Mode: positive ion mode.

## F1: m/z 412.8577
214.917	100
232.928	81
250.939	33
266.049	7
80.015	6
Reads as inorganic or metal-containing ion. RT = 1.2 min

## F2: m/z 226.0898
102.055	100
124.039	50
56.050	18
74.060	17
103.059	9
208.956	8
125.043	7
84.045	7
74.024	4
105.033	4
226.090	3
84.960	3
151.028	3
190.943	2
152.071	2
The ion is C10H13N2O4+. Class: Carboxylic acids and derivatives. The selected precursor is its M+1 isotope peak. RT = 1.4 min

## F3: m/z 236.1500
118.086	100	C5H12NO2+ (C5H10O3 lost)
236.148	55	precursor
119.090	10
Likely formula C10H22NO5 ([M]+, ion C10H22NO5+). A better scan would help confirm this. RT = 1.5 min.
Structure candidates for C10H22NO5 [M]+, most likely first: 0.14 C[N+](C)(C)CC(=O)OCC(CO)(CO)CO (in silico) | 0.86 something else

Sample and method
The study covers: Bacteria, Fungi
MS platform: Q Exactive Plus
Study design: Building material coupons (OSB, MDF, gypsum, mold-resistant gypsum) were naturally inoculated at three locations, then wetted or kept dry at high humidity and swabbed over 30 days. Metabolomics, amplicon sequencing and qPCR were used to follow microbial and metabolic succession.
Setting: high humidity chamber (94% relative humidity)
Material: building material coupon swab
Title: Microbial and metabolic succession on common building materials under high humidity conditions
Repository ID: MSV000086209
